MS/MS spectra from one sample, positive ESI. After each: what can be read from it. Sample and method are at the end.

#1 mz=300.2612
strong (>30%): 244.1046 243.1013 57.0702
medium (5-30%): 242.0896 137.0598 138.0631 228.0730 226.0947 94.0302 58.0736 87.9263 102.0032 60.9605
Fragments with one fitting formula: 57.0702 C4H9+. tR 14.3 min.

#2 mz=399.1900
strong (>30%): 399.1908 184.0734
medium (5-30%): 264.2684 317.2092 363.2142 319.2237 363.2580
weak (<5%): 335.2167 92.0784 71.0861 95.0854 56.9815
Losses from the precursor: HCl to 363.2142, HPO3 to 319.2237. Fragments with one fitting formula: 95.0854 C7H11+. tR 14.4 min.

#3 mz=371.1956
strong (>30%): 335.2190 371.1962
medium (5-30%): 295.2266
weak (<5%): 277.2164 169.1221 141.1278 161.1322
Best ion formula, uncertain: C18H33ClNaO4+. tR 14.4 min.
Structure candidates for C18H33ClO4 [M+Na]+, most likely first: CCC(Cl)C1OC(C)(CC(CC)C(O)CC(=O)OC)CC1CC: 10% | something else: 90%
Annotated peaks: 277.2164 C18H29O2+ | 295.2266 C18H31O3+ | 335.2190 C18H32NaO4+ | 371.1962 C18H33ClNaO4+ precursor

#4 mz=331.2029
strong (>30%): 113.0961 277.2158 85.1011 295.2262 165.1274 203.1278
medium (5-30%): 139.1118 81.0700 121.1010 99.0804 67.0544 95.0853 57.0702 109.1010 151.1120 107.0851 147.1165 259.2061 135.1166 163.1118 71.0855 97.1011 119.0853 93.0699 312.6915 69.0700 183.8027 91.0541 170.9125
Losses from the precursor: HCl to 295.2262. Fragments with one fitting formula: 165.1274 C11H17O+, 163.1118 C11H15O+, 151.1120 C10H15O+, 147.1165 C11H15+, 139.1118 C9H15O+, 135.1166 C10H15+, 121.1010 C9H13+, 119.0853 C9H11+, 113.0961 C7H13O+, 109.1010 C8H13+, 107.0851 C8H11+, 99.0804 C6H11O+, 97.1011 C7H13+, 95.0853 C7H11+, 93.0699 C7H9+, 91.0541 C7H7+, 85.1011 C6H13+, 81.0700 C6H9+, 71.0855 C5H11+, 69.0700 C5H9+, 67.0544 C5H7+, 57.0702 C4H9+. Ranked ion formulas (unconfirmed): C19H32KO2+ 0.13. tR 14.4 min.

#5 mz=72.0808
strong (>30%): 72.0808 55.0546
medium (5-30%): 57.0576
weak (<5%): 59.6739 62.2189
The ion is C4H10N+. tR 14.4 min.
Annotated peaks: 55.0546 C4H7+ | 72.0808 C4H10N+ precursor

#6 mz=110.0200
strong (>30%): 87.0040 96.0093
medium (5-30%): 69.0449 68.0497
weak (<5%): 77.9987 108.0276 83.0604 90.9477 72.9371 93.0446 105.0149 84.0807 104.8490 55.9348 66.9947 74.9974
Likely magnesium adduct ion: MgC2H4N3O+. A better scan would help confirm this. tR 14.4 min.

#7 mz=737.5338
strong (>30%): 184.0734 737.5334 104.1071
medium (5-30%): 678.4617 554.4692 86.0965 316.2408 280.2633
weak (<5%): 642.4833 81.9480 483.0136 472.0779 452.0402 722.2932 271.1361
Losses from the precursor: C3H9N to 678.4617. Fragments with one fitting formula: 104.1071 C5H14NO+, 86.0965 C5H12N+. Often a marker: 104.1071 (choline); isomers are possible. tR 14.5 min.

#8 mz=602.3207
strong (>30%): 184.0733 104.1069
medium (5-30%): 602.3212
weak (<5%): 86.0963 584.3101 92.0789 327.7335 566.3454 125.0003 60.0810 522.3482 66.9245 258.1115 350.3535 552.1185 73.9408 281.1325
Fragments with one fitting formula: 104.1069 C5H14NO+. Often a marker: 104.1069 (choline); isomers are possible. tR 14.5 min.

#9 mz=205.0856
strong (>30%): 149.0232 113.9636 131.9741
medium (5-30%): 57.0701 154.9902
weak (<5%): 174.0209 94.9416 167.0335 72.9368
Likely Monobutyl phthalate, CCCCOC(=O)c1ccccc1C(=O)O (C12H14O4, [M+H-H2O]+). Likely class: Benzene and substituted derivatives. tR 14.7 min.
Structure candidates for C12H14O4 [M+H-H2O]+, most likely first: Monobutyl phthalate, CCCCOC(=O)c1ccccc1C(=O)O: 74% | something else: 26%
Annotated peaks: 57.0701 C4H9+ (piece *CCCC) | 149.0232 C8H5O3+ (piece *C(=O)c1ccccc1C(=O)O)

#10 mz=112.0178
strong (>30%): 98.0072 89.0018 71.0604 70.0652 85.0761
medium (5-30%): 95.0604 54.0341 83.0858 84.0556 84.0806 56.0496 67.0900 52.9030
Unassigned. tR 14.7 min.

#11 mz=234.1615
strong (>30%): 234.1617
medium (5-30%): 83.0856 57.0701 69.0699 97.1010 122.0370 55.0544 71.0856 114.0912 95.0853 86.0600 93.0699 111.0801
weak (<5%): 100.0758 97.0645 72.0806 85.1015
Fragments with one fitting formula: 114.0912 C6H12NO+, 111.0801 C7H11O+, 100.0758 C5H10NO+, 97.1010 C7H13+, 97.0645 C6H9O+, 95.0853 C7H11+, 93.0699 C7H9+, 86.0600 C4H8NO+, 85.1015 C6H13+, 83.0856 C6H11+, 72.0806 C4H10N+, 71.0856 C5H11+, 69.0699 C5H9+, 57.0701 C4H9+, 55.0544 C4H7+. Ranked ion formulas (unconfirmed): C12H25ClNO+ 0.10. tR 14.7 min.

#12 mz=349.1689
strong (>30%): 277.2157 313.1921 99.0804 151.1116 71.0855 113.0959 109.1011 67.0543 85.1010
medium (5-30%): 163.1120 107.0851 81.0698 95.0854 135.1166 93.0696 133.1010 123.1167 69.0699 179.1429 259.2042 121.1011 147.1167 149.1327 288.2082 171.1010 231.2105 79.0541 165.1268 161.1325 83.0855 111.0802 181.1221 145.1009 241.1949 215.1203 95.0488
Losses from the precursor: HCl to 313.1921. Fragments with one fitting formula: 165.1268 C11H17O+, 163.1120 C11H15O+, 161.1325 C12H17+, 151.1116 C10H15O+, 149.1327 C11H17+, 147.1167 C11H15+, 145.1009 C11H13+, 135.1166 C10H15+, 133.1010 C10H13+, 123.1167 C9H15+, 121.1011 C9H13+, 113.0959 C7H13O+, 111.0802 C7H11O+, 109.1011 C8H13+, 107.0851 C8H11+, 99.0804 C6H11O+, 95.0854 C7H11+, 95.0488 C6H7O+, 93.0696 C7H9+, 85.1010 C6H13+, 83.0855 C6H11+, 81.0698 C6H9+, 79.0541 C6H7+, 71.0855 C5H11+, 69.0699 C5H9+, 67.0543 C5H7+. tR 14.7 min.

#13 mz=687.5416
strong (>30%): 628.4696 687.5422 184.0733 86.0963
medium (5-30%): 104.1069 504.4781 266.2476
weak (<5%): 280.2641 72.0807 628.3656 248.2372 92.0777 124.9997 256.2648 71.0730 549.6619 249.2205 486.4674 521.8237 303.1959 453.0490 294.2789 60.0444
Likely the lipid SM 33:2;O2 (C38H75N2O6P, [M+H]+). tR 14.8 min.
Annotated peaks: 72.0807 C4H10N+ | 86.0963 C5H12N+ | 104.1069 C5H14NO+ | 184.0733 C5H15NO4P+ | 266.2476 C17H32NO+ | 280.2641 C18H34NO+ | 504.4781 C33H62NO2+ | 628.4696 C35H67NO6P+ | 687.5422 C38H76N2O6P+ precursor

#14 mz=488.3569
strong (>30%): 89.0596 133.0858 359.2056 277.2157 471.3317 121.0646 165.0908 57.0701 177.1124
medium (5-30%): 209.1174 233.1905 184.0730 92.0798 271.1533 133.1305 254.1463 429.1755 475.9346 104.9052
Likely CC(C)(C)CC(C)(C)c1ccc(OCCOCCOCCOCCOCCOCCO)cc1 (C26H46O7, [M+NH4]+). Likely class: Benzene and substituted derivatives. tR 14.8 min.
Structure candidates for C26H46O7 [M+NH4]+, most likely first: CC(C)(C)CC(C)(C)c1ccc(OCCOCCOCCOCCOCCOCCO)cc1: 77% | something else: 23%
Annotated peaks: 57.0701 C4H9+ (piece *C(C)(C)C) | 121.0646 C8H9O+ | 165.0908 C10H13O2+ | 184.0730 C9H12O4+• | 209.1174 C12H17O3+ | 233.1905 C16H25O+ (piece *CCOc1ccc(C(C)(C)CC(C)(C)C)cc1) | 271.1533 C14H23O5+ | 359.2056 C18H31O7+ (piece *c1ccc(OCCOCCOCCOCCOCCOCCO)cc1) | 471.3317 C26H47O7+

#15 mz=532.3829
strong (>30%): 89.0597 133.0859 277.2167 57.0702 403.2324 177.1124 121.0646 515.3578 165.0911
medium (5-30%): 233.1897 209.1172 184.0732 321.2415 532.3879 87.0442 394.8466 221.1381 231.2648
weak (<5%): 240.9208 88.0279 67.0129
Likely CC(C)(C)CC(C)(C)c1ccc(OCCOCCOCCOCCOCCOCCOCCO)cc1 (C28H50O8, [M+NH4]+). Likely class: Benzene and substituted derivatives. tR 14.8 min.
Structure candidates for C28H50O8 [M+NH4]+, most likely first: CC(C)(C)CC(C)(C)c1ccc(OCCOCCOCCOCCOCCOCCOCCO)cc1: 78% | something else: 22%
Annotated peaks: 57.0702 C4H9+ (piece *C(C)(C)C) | 87.0442 C4H7O2+ | 121.0646 C8H9O+ | 165.0911 C10H13O2+ | 184.0732 C9H12O4+• | 209.1172 C12H17O3+ | 233.1897 C16H25O+ (piece *CCOc1ccc(C(C)(C)CC(C)(C)C)cc1) | 277.2167 C18H29O2+ (piece *CCOCCOc1ccc(C(C)(C)CC(C)(C)C)cc1) | 403.2324 C20H35O8+ (piece *c1ccc(OCCOCCOCCOCCOCCOCCOCCO)cc1) | 515.3578 C28H51O8+ | 532.3879 C28H54NO8+ precursor

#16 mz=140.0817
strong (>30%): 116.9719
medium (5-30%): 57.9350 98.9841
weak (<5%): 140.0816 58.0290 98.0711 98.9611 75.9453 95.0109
Best ion formula, uncertain: C6H10N3O+. A better scan would help confirm this. Some main peaks are unassigned, so the spectrum may be mixed. tR 14.8 min.

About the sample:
Species: Homo sapiens
Sample metadata: material: serum (reference material SRM 971); method: LC-MS/MS positive, data-dependent MS2 setting IE1
Project: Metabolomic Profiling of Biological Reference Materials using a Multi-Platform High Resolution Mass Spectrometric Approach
